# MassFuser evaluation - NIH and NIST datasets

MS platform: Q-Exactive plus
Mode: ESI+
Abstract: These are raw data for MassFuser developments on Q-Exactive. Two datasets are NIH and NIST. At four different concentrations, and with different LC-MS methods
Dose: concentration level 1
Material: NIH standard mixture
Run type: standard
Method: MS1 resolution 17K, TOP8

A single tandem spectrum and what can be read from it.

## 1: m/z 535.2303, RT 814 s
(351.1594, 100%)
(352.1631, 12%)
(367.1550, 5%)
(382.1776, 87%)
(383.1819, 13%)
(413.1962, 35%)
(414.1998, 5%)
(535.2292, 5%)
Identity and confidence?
Candidate ion formulas, none certain: C29H36NaO8+ (97% of fragment height).
